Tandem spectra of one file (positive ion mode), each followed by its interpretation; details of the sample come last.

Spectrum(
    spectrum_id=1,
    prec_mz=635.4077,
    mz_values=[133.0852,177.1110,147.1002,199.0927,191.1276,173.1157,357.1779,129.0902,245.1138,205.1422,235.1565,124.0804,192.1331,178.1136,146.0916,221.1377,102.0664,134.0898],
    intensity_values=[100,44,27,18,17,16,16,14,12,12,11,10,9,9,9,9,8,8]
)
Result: Low-mass fragments fit 146.0916 C5H12N3O2+. It comes off at 7.1 min.

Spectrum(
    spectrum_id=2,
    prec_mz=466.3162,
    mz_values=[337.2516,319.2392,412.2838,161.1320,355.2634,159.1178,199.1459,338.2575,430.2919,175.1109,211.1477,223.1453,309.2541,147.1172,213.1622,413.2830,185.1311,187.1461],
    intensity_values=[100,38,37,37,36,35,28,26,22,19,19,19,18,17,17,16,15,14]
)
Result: Likely glycocholic acid, CC(CCC(=O)NCC(=O)O)C1CCC2C3C(O)CC4CC(O)CCC4(C)C3CC(O)C12C or a close isomer (C26H43NO6, [M+H]+). Class: Steroids and steroid derivatives. This scan alone may not settle the call. (p = 0.72). It comes off at 7.1 min.
Peaks:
- m/z 412.2838 C26H38NO3+ loss of 3 H2O
- m/z 355.2634 C24H35O2+
- m/z 337.2516 C24H33O+
- m/z 211.1477 C16H19+
- m/z 175.1109 C12H15O+
- m/z 161.1320 C12H17+
- m/z 147.1172 C11H15+
Candidates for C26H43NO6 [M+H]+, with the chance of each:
- 0.26 glycohyocholic acid, CC(CCC(=O)NCC(=O)O)C1CCC2C3C(O)C(O)C4CC(O)CCC4(C)C3CCC12C
- 0.03 glycocholic acid, CC(CCC(=O)NCC(=O)O)C1CCC2C3C(O)CC4CC(O)CCC4(C)C3CC(O)C12C
- 0.71 none of these

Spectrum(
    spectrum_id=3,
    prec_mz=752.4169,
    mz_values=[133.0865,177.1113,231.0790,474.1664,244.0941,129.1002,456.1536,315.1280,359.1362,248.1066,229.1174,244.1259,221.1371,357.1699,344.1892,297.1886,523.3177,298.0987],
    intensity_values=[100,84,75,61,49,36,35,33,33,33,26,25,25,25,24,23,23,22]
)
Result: Low-mass fragments fit 133.0865 C6H13O3+. Often a marker: 133.0865 (polyethylene glycol unit); isomers are possible. It comes off at 7.1 min.

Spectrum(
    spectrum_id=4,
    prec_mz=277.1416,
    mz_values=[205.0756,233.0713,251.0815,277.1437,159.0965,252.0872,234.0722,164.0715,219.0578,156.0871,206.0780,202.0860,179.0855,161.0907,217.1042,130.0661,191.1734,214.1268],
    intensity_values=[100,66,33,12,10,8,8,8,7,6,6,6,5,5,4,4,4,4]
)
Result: Best ion formula, uncertain: C14H22NaO4+. This ion alone may not settle the call. Some main peaks are unassigned, so the spectrum may be mixed. It comes off at 7.1 min.

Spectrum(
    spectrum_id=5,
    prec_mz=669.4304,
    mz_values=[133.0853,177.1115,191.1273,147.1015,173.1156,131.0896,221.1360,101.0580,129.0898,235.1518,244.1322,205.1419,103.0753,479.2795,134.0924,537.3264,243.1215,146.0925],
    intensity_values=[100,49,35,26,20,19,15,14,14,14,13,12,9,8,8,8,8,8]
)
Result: Low-mass fragments fit 147.1015 C7H15O3+, 103.0753 C5H11O2+. It comes off at 7.2 min.

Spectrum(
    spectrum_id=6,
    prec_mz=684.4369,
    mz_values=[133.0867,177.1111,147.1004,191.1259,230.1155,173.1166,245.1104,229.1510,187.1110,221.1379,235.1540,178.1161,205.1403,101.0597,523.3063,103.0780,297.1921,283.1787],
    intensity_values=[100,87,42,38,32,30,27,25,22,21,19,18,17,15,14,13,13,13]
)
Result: Low-mass fragments fit 101.0597 C5H9O2+. It comes off at 7.2 min.

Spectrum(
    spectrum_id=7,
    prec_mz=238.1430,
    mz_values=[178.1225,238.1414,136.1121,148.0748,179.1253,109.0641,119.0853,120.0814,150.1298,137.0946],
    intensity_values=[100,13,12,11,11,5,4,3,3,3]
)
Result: Ion C13H20NO3+, likely [M+H]+ of C13H19NO3; structure open. (p = 0.85). It comes off at 7.2 min.
Peaks:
- m/z 238.1414 C13H20NO3+ (precursor)
- m/z 178.1225 C11H16NO+ loss of C2H4O2
- m/z 148.0748 C9H10NO+ loss of C4H10O2
- m/z 136.1121 C9H14N+
- m/z 109.0641 C7H9O+

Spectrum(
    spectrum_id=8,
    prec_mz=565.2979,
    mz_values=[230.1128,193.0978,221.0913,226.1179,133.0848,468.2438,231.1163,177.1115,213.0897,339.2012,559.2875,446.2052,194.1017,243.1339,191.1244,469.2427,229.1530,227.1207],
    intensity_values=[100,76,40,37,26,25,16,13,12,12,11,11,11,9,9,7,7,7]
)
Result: Unknown. It comes off at 7.2 min.

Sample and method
Organism: Cutibacterium acnes
Instrument: maXis
Preparation in this study: XAD16 resin extracted with methanol, freeze-dried and resuspended; UPLC (Kinetex C18 50x2.1 mm) with maXis Q-TOF, ESI positive, MS/MS.
Sample: method: C18 reversed phase, maXis Q-TOF, ESI positive; strain: KPA171202; setting: anaerobic; material: culture XAD16 extract; treatment: monoculture; medium: BHI with XAD16; extract: methanol-water (4:1)
Data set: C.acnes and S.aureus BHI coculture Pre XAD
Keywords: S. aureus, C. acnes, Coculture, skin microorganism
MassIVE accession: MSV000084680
